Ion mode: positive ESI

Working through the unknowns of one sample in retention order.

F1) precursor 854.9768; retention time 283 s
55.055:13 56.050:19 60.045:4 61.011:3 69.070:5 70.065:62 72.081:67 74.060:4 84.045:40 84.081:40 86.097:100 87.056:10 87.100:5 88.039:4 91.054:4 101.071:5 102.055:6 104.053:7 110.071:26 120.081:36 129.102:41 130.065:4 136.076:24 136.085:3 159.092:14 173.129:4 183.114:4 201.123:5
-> Small ions: 159.092 C10H11N2+, 136.076 C8H10NO+, 129.102 C6H13N2O+, 120.081 C8H10N+, 110.071 C5H8N3+, 102.055 C4H8NO2+, 101.071 C4H9N2O+, 87.056 C3H7N2O+, 86.097 C5H12N+, 84.081 C5H10N+, 84.045 C4H6NO+, 72.081 C4H10N+, 70.065 C4H8N+, 69.070 C5H9+, 56.050 C3H6N+, 55.055 C4H7+. Commonly read as 136.076 (tyrosine immonium), 120.081 (phenylalanine immonium), 110.071 (histidine immonium), though other structures fit.

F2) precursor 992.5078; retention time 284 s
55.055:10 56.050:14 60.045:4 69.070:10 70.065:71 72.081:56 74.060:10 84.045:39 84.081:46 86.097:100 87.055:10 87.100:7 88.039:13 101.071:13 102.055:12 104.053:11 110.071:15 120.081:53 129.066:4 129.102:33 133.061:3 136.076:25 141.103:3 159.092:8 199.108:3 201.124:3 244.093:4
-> Small ions: 159.092 C10H11N2+, 136.076 C8H10NO+, 129.102 C6H13N2O+, 120.081 C8H10N+, 110.071 C5H8N3+, 102.055 C4H8NO2+, 101.071 C4H9N2O+, 88.039 C3H6NO2+, 87.055 C3H7N2O+, 86.097 C5H12N+, 84.081 C5H10N+, 84.045 C4H6NO+, 74.060 C3H8NO+, 72.081 C4H10N+, 70.065 C4H8N+, 69.070 C5H9+, 56.050 C3H6N+, 55.055 C4H7+. Commonly read as 136.076 (tyrosine immonium), 120.081 (phenylalanine immonium), 110.071 (histidine immonium), though other structures fit.

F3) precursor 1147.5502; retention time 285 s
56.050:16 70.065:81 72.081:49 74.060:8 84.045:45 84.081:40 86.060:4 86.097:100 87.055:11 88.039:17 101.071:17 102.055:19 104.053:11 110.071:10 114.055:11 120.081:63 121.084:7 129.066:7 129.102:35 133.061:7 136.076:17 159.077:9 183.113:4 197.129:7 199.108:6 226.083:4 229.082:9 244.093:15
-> Small ions: 159.077 C6H11N2O3+, 136.076 C8H10NO+, 129.102 C6H13N2O+, 129.066 C5H9N2O2+, 120.081 C8H10N+, 114.055 C5H8NO2+, 110.071 C5H8N3+, 102.055 C4H8NO2+, 101.071 C4H9N2O+, 88.039 C3H6NO2+, 87.055 C3H7N2O+, 86.097 C5H12N+, 84.081 C5H10N+, 84.045 C4H6NO+, 74.060 C3H8NO+, 72.081 C4H10N+, 70.065 C4H8N+, 56.050 C3H6N+. Commonly read as 136.076 (tyrosine immonium), 120.081 (phenylalanine immonium), 86.097 (leucine or isoleucine immonium), though other structures fit.

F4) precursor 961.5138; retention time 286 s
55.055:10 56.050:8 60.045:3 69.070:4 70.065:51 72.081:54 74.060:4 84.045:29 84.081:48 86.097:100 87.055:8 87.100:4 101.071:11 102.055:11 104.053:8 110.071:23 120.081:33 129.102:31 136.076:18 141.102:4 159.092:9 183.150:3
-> Small ions: 159.092 C10H11N2+, 136.076 C8H10NO+, 129.102 C6H13N2O+, 120.081 C8H10N+, 110.071 C5H8N3+, 102.055 C4H8NO2+, 101.071 C4H9N2O+, 87.055 C3H7N2O+, 86.097 C5H12N+, 84.081 C5H10N+, 84.045 C4H6NO+, 72.081 C4H10N+, 70.065 C4H8N+, 56.050 C3H6N+, 55.055 C4H7+. Commonly read as 136.076 (tyrosine immonium), 120.081 (phenylalanine immonium), 110.071 (histidine immonium), though other structures fit.

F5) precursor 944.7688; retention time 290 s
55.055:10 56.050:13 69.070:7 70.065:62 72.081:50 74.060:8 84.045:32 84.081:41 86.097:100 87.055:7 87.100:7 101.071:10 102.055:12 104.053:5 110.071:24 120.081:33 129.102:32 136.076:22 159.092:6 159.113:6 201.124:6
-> Small ions: 159.113 C7H15N2O2+, 159.092 C10H11N2+, 136.076 C8H10NO+, 129.102 C6H13N2O+, 120.081 C8H10N+, 110.071 C5H8N3+, 102.055 C4H8NO2+, 101.071 C4H9N2O+, 87.055 C3H7N2O+, 86.097 C5H12N+, 84.081 C5H10N+, 84.045 C4H6NO+, 74.060 C3H8NO+, 72.081 C4H10N+, 70.065 C4H8N+, 69.070 C5H9+, 56.050 C3H6N+, 55.055 C4H7+. Commonly read as 136.076 (tyrosine immonium), 120.081 (phenylalanine immonium), 110.071 (histidine immonium), though other structures fit.

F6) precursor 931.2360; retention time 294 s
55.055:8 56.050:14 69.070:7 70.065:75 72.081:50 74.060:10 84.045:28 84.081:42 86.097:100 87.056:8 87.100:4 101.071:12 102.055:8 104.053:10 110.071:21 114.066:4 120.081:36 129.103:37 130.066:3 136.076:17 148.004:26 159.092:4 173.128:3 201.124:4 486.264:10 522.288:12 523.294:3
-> Small ions: 136.076 C8H10NO+, 129.103 C6H13N2O+, 120.081 C8H10N+, 110.071 C5H8N3+, 102.055 C4H8NO2+, 101.071 C4H9N2O+, 87.056 C3H7N2O+, 86.097 C5H12N+, 84.081 C5H10N+, 84.045 C4H6NO+, 74.060 C3H8NO+, 72.081 C4H10N+, 70.065 C4H8N+, 69.070 C5H9+, 56.050 C3H6N+, 55.055 C4H7+. Commonly read as 136.076 (tyrosine immonium), 120.081 (phenylalanine immonium), 110.071 (histidine immonium), though other structures fit.

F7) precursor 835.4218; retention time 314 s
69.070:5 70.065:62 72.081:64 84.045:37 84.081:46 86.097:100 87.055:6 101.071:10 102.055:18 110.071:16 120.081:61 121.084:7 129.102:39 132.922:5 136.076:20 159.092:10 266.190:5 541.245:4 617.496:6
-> Small ions: 159.092 C10H11N2+, 136.076 C8H10NO+, 129.102 C6H13N2O+, 120.081 C8H10N+, 110.071 C5H8N3+, 102.055 C4H8NO2+, 101.071 C4H9N2O+, 87.055 C3H7N2O+, 86.097 C5H12N+, 84.081 C5H10N+, 84.045 C4H6NO+, 72.081 C4H10N+, 70.065 C4H8N+, 69.070 C5H9+. Commonly read as 136.076 (tyrosine immonium), 120.081 (phenylalanine immonium), 110.071 (histidine immonium), though other structures fit.

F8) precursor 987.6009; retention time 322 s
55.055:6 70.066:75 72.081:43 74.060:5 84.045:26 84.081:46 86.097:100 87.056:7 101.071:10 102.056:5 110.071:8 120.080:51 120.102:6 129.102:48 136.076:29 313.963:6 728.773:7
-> Small ions: 136.076 C8H10NO+, 129.102 C6H13N2O+, 120.102 C5H14NO2+, 120.080 C8H10N+, 110.071 C5H8N3+, 101.071 C4H9N2O+, 87.056 C3H7N2O+, 86.097 C5H12N+, 84.081 C5H10N+, 84.045 C4H6NO+, 74.060 C3H8NO+, 72.081 C4H10N+, 70.066 C4H8N+. Commonly read as 136.076 (tyrosine immonium), 120.080 (phenylalanine immonium), 86.097 (leucine or isoleucine immonium), though other structures fit.

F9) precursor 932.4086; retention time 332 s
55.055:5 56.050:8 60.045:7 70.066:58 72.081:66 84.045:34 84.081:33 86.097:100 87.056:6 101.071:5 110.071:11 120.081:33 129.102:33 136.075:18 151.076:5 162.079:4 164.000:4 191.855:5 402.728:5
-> Small ions: 129.102 C6H13N2O+, 120.081 C8H10N+, 110.071 C5H8N3+, 87.056 C3H7N2O+, 86.097 C5H12N+, 84.081 C5H10N+, 84.045 C4H6NO+, 72.081 C4H10N+, 70.066 C4H8N+, 60.045 C2H6NO+, 56.050 C3H6N+. Commonly read as 120.081 (phenylalanine immonium), 86.097 (leucine or isoleucine immonium), 84.081 (lysine or pipecolate immonium), though other structures fit.

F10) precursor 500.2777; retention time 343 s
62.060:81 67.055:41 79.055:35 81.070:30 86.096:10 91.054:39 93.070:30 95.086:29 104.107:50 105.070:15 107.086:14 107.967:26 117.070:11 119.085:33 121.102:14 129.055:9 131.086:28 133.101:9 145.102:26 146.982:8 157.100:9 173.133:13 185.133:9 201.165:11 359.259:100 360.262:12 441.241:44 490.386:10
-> Probably LPE 20:5, C25H42NO7P, as [M+H]+. Estimated probability 0.81.
Fragment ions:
  441.241: C23H38O6P+
  359.259: C23H35O3+
  201.165: C15H21+
  185.133: C14H17+
  173.133: C13H17+
  157.100: C12H13+
  145.102: C11H13+
  133.101: C10H13+
  131.086: C10H11+
  129.055: C6H9O3+
  121.102: C9H13+
  119.085: C9H11+
  117.070: C9H9+
  107.086: C8H11+
  105.070: C8H9+
  104.107: C5H14NO+
  95.086: C7H11+
  93.070: C7H9+
  91.054: C7H7+
  86.096: C5H12N+
  81.070: C6H9+
  79.055: C6H7+
  67.055: C5H7+
  62.060: C2H8NO+

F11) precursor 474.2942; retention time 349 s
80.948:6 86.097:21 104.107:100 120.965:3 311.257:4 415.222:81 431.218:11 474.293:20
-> Tentatively the lipid LPC O-14:1 (C22H46NO6P, [M+Na]+). Estimated probability 0.64.
Fragment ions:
  474.293: C22H46NNaO6P+ (precursor)
  415.222: C19H37NaO6P+
  104.107: C5H14NO+
  86.097: C5H12N+

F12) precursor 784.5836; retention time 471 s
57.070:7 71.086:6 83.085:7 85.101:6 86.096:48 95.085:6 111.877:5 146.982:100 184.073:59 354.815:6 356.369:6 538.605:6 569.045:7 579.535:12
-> The ion is C42H84NNaO8P+. Estimated probability 0.95.
Fragment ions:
  146.982: C2H5NaO4P+
  95.085: C7H11+
  86.096: C5H12N+
  85.101: C6H13+
  83.085: C6H11+
  71.086: C5H11+
  57.070: C4H9+

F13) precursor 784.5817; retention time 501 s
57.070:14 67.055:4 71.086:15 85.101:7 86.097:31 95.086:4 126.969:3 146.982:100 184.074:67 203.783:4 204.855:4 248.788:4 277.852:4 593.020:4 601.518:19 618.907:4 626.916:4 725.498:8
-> The ion is C42H84NNaO8P+. Estimated probability 0.95.
Fragment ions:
  146.982: C2H5NaO4P+
  95.086: C7H11+
  86.097: C5H12N+
  85.101: C6H13+
  71.086: C5H11+
  67.055: C5H7+
  57.070: C4H9+
